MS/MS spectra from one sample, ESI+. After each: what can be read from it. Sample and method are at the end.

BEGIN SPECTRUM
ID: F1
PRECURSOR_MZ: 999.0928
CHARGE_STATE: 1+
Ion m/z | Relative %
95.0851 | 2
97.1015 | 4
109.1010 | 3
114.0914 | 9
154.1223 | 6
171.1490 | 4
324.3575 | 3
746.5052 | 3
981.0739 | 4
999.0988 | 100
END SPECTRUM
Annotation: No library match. No formula scored well. Low-mass fragments fit 109.1010 C8H13+, 97.1015 C7H13+, 95.0851 C7H11+. Observed at 4618 s.

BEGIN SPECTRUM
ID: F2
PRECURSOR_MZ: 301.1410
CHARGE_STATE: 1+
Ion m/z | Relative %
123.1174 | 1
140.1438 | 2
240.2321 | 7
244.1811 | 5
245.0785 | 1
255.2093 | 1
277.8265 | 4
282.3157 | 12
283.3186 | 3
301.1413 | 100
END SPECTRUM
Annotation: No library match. No formula scored well. Mass differences fit C4H8 to 245.0785. Low-mass fragments fit 140.1438 C9H18N+, 123.1174 C9H15+. Observed at 4649 s.

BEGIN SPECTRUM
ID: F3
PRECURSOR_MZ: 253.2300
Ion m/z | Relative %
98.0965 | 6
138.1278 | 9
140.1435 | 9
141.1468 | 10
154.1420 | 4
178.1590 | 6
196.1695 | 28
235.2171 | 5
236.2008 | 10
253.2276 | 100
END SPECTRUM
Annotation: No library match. No formula scored well. Observed at 4744 s.

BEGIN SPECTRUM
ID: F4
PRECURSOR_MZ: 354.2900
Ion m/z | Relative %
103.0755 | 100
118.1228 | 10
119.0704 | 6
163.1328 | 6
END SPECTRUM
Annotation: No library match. No formula scored well. Low-mass fragments fit 119.0704 C5H11O3+, 118.1228 C6H16NO+. Observed at 4715 s.

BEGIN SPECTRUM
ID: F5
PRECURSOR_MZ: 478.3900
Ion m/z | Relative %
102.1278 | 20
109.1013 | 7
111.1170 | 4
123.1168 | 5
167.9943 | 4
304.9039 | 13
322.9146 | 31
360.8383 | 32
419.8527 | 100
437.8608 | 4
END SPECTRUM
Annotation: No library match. No formula scored well. Low-mass fragments fit 109.1013 C8H13+, 102.1278 C6H16N+. Observed at 4730 s.

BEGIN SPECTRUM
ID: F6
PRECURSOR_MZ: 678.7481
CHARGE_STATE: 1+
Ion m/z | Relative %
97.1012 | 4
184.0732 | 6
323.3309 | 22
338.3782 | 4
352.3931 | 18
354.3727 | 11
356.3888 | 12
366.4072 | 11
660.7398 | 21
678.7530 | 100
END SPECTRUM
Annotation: Best ion formula, uncertain: C46H96NO+. Observed at 4731 s.
Peaks:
- 97.1012 C7H13+
- 323.3309 C22H43O+
- 338.3782 C23H48N+
- 352.3931 C24H50N+
- 354.3727 C23H48NO+
- 356.3888 C23H50NO+
- 660.7398 C46H94N+
- 678.7530 C46H96NO+ (precursor)

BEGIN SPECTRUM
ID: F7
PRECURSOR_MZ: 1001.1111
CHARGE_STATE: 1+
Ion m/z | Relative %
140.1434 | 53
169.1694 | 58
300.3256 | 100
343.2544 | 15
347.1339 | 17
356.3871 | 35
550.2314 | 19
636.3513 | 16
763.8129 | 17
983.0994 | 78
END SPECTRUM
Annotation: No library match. No formula scored well. Mass differences fit H2O to 983.0994. Low-mass fragments fit 169.1694 C10H21N2+, 140.1434 C9H18N+. Observed at 4596 s.

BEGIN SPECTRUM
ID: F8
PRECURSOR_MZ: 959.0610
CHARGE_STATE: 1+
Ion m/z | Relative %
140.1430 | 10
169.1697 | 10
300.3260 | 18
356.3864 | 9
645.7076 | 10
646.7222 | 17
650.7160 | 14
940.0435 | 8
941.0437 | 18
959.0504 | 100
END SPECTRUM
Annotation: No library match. No formula scored well. Low-mass fragments fit 169.1697 C10H21N2+, 140.1430 C9H18N+. Observed at 4552 s.

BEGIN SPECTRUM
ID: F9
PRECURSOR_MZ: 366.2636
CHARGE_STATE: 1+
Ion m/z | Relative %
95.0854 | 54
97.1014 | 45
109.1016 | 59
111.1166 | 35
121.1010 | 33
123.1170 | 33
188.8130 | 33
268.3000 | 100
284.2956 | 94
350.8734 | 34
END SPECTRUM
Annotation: Best ion formula, uncertain: C21H36NO4+. Observed at 4637 s.

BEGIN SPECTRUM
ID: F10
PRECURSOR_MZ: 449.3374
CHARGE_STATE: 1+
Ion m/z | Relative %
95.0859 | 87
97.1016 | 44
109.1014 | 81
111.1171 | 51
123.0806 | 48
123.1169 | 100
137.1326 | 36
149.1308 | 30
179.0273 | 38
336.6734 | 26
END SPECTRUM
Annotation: Best ion formula, uncertain: C26H45N2O4+. This scan alone may not settle the call. Observed at 4694 s.
Peaks:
- 95.0859 C7H11+
- 97.1016 C7H13+
- 109.1014 C8H13+
- 111.1171 C8H15+
- 123.0806 C8H11O+
- 123.1169 C9H15+
- 137.1326 C10H17+

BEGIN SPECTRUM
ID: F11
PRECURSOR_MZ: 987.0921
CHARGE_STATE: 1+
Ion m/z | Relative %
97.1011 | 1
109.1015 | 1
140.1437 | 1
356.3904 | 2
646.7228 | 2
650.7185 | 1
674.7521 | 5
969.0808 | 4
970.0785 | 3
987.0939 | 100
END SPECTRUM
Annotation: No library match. No formula scored well. Mass differences fit H2O to 969.0808. Low-mass fragments fit 140.1437 C9H18N+, 109.1015 C8H13+, 97.1011 C7H13+. Observed at 4630 s.

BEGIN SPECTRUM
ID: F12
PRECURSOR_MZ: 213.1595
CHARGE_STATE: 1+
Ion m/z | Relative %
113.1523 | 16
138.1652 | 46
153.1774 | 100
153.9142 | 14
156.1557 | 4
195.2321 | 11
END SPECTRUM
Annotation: Composition C11H21N2O2+; not identified further. This scan alone may not settle the call. Much of the strong signal is not assigned to this ion. Observed at 4628 s.

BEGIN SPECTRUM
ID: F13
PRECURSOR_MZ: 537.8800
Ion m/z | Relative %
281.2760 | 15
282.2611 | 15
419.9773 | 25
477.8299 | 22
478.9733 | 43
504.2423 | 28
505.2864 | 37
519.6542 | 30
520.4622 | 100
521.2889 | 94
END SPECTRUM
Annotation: Reads as inorganic or metal-containing ion. This scan alone may not settle the call. Observed at 4626 s.

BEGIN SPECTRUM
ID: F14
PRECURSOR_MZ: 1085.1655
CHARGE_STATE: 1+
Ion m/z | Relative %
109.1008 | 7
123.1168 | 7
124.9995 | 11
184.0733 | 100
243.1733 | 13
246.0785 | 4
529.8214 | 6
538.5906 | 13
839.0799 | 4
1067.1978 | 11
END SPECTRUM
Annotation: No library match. No formula scored well. Low-mass fragments fit 123.1168 C9H15+, 109.1008 C8H13+. Observed at 4574 s.

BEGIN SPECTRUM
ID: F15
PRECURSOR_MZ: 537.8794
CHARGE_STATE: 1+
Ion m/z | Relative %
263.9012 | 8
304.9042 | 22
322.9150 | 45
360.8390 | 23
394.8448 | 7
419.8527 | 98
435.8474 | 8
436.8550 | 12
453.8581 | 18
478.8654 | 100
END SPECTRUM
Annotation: Reads as inorganic or metal-containing ion. Observed at 4688 s.

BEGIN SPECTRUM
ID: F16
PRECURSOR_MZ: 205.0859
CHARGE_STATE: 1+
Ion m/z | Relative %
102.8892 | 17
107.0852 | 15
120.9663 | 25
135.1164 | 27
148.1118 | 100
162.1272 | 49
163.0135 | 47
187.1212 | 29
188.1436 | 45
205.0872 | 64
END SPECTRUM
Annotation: Best ion formula, uncertain: C12H13O3+. This scan alone may not settle the call. Observed at 4660 s.

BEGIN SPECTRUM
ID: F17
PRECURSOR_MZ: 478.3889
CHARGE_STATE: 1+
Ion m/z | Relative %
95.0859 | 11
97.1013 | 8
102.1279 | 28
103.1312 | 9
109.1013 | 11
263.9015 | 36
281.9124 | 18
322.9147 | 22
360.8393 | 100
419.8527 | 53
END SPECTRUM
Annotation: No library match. No formula scored well. Low-mass fragments fit 109.1013 C8H13+, 102.1279 C6H16N+, 97.1013 C7H13+, 95.0859 C7H11+. Observed at 4664 s.

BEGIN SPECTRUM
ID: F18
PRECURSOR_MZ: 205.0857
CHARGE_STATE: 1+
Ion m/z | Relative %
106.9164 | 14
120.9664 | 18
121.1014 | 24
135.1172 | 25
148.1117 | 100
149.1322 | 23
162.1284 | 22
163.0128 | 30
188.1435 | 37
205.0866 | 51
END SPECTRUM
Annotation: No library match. No formula scored well. Low-mass fragments fit 121.1014 C9H13+. Observed at 4599 s.

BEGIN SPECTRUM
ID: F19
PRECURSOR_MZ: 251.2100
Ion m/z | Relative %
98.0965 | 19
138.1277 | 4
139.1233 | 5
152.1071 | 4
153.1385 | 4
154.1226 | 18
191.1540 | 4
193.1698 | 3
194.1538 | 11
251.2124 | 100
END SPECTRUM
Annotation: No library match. Tentative formulas, best first: C15H27N2O+ (score 0.70, explains 86%). Top candidate: [M+H]+ of C15H26N2O. Assuming C15H27N2O+: assigned ions: 194.1538 C12H20NO+, 193.1698 C12H21N2+, 191.1540 C12H19N2+, 154.1226 C9H16NO+, 153.1385 C9H17N2+, 152.1071 C9H14NO+, 139.1233 C8H15N2+, 138.1277 C9H16N+, 98.0965 C6H12N+. Observed at 4740 s.

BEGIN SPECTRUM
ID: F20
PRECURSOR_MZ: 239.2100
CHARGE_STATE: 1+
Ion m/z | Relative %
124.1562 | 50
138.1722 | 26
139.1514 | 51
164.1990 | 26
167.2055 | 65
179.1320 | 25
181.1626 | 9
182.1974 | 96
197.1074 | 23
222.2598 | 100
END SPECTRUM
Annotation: Composition C14H27N2O+; not identified further. This scan alone may not settle the call. Much of the strong signal is not assigned to this ion. Observed at 4722 s.

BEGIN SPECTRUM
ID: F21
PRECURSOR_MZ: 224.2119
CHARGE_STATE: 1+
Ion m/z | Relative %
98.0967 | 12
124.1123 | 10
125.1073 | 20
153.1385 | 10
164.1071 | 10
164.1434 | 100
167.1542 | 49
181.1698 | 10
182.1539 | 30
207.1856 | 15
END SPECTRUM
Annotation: Ion C13H26N3+, likely [M+H]+ of C13H25N3; structure open. Observed at 4593 s.
Peaks:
- 98.0967 C6H12N+
- 124.1123 C8H14N+
- 125.1073 C7H13N2+
- 153.1385 C9H17N2+
- 164.1434 C11H18N+
- 167.1542 C10H19N2+
- 181.1698 C11H21N2+
- 207.1856 C13H23N2+
Possible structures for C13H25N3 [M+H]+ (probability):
- CC(C)C1N2CC3(C)CN1CC(C)(C2)C3N (0.11)
- none of these (0.89)

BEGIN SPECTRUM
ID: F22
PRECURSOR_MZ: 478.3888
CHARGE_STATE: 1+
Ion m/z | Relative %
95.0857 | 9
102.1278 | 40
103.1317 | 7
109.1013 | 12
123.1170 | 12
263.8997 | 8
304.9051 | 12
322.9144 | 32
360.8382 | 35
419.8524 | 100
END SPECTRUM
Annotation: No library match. No formula scored well. Low-mass fragments fit 123.1170 C9H15+, 109.1013 C8H13+, 102.1278 C6H16N+, 95.0857 C7H11+. Observed at 4594 s.

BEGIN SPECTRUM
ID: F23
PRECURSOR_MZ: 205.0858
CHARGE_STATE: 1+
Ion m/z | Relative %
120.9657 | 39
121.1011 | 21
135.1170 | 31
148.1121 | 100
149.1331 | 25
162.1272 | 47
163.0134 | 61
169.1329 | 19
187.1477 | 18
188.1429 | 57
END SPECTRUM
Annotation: Best ion formula, uncertain: C12H13O3+. This scan alone may not settle the call. Observed at 4722 s.

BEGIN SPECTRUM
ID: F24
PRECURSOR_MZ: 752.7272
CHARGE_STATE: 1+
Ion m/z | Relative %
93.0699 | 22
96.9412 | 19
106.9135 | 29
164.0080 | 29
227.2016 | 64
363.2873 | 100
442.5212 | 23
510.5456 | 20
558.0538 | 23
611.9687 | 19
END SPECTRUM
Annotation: Best ion formula, uncertain: C51H94NO2+. Observed at 4556 s.

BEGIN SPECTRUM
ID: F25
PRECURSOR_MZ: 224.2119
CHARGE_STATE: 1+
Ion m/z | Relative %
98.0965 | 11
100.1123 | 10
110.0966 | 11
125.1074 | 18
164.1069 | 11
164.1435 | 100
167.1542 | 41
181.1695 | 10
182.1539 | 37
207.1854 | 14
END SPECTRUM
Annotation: Ion C13H26N3+, likely [M+H]+ of C13H25N3; structure open. Observed at 4658 s.
Peaks:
- 98.0965 C6H12N+
- 100.1123 C6H14N+
- 110.0966 C7H12N+
- 125.1074 C7H13N2+
- 164.1435 C11H18N+
- 167.1542 C10H19N2+
- 181.1695 C11H21N2+
- 207.1854 C13H23N2+
Possible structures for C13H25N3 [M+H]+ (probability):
- CC(C)C1N2CC3(C)CN1CC(C)(C2)C3N (0.11)
- none of these (0.89)

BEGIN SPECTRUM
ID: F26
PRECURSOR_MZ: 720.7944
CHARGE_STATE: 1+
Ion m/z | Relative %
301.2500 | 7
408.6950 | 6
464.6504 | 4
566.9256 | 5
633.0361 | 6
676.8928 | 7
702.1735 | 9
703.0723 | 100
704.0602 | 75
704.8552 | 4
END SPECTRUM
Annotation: Best ion formula, uncertain: C49H102NO+. This scan alone may not settle the call. Observed at 4549 s.

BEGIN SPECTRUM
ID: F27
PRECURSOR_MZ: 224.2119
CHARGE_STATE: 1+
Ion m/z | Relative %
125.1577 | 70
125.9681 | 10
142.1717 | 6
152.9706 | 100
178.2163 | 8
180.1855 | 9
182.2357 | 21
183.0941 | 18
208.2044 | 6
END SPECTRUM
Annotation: Composition C13H26N3+; not identified further. This scan alone may not settle the call. Much of the strong signal is not assigned to this ion. Observed at 4724 s.

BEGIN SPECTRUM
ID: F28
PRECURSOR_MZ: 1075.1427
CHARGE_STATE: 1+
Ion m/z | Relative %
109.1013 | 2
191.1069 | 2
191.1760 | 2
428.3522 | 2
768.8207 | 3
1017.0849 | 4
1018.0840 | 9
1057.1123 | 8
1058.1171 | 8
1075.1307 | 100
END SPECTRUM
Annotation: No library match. No formula scored well. Mass differences fit NH3 to 1058.1171. Low-mass fragments fit 109.1013 C8H13+. Observed at 4558 s.

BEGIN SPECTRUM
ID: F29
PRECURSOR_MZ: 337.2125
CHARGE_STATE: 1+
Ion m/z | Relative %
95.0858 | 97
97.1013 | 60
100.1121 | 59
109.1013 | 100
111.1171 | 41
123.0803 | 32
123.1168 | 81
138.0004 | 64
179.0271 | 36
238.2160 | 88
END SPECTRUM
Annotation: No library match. No formula scored well. Low-mass fragments fit 123.1168 C9H15+, 111.1171 C8H15+, 109.1013 C8H13+, 100.1121 C6H14N+, 97.1013 C7H13+, 95.0858 C7H11+. Observed at 4739 s.

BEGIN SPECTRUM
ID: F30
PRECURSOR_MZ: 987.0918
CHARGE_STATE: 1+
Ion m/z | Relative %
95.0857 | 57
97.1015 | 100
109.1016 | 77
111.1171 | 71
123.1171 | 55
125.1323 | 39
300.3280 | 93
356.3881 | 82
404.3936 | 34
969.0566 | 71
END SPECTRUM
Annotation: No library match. No formula scored well. Low-mass fragments fit 125.1323 C9H17+, 123.1171 C9H15+, 111.1171 C8H15+, 109.1016 C8H13+, 97.1015 C7H13+, 95.0857 C7H11+. Observed at 4565 s.

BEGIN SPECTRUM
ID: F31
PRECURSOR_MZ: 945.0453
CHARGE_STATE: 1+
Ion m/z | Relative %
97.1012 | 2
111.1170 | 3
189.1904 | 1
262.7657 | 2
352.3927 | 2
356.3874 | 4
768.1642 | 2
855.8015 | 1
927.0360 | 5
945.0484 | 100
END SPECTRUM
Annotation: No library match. No formula scored well. Mass differences fit H2O to 927.0360. Low-mass fragments fit 111.1170 C8H15+, 97.1012 C7H13+. Observed at 4577 s.

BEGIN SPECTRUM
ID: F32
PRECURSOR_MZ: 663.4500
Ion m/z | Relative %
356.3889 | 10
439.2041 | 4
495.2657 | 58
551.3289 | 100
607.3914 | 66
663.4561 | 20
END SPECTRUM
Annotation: [M+H]+ of C42H63O4P; best candidate, uncertain: Tris(2,4-di-tert-butylphenyl)phosphate, CC(C)(C)c1ccc(OP(=O)(Oc2ccc(C(C)(C)C)cc2C(C)(C)C)Oc2ccc(C(C)(C)C)cc2C(C)(C)C)c(C(C)(C)C)c1. Observed at 4707 s.
Peaks:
- 495.2657 C30H40O4P+
- 551.3289 C34H48O4P+
- 607.3914 C38H56O4P+
- 663.4561 C42H64O4P+ (precursor)
Possible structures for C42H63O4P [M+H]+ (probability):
- Tris(2,4-di-tert-butylphenyl)phosphate, CC(C)(C)c1ccc(OP(=O)(Oc2ccc(C(C)(C)C)cc2C(C)(C)C)Oc2ccc(C(C)(C)C)cc2C(C)(C)C)c(C(C)(C)C)c1 (0.65)
- none of these (0.35)

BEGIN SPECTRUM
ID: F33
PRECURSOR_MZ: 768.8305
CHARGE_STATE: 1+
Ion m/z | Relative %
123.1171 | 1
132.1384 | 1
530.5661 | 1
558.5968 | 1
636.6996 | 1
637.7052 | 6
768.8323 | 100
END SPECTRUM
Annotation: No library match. No formula scored well. Low-mass fragments fit 132.1384 C7H18NO+, 123.1171 C9H15+. Observed at 4557 s.

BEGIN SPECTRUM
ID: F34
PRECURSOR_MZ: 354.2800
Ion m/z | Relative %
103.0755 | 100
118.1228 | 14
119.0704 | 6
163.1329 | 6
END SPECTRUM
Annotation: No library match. No formula scored well. Low-mass fragments fit 163.1329 C8H19O3+, 119.0704 C5H11O3+, 118.1228 C6H16NO+. Observed at 4654 s.

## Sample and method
Organism or sample type: Homo sapiens
Instrument: LTQ Orbitrap Velos
Preparation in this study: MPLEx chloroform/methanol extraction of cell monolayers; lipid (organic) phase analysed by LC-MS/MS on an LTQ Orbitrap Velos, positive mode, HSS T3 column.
Time: 12 h
Material: primary human airway epithelial cells
Treatment: icMERS-CoV infection
Method: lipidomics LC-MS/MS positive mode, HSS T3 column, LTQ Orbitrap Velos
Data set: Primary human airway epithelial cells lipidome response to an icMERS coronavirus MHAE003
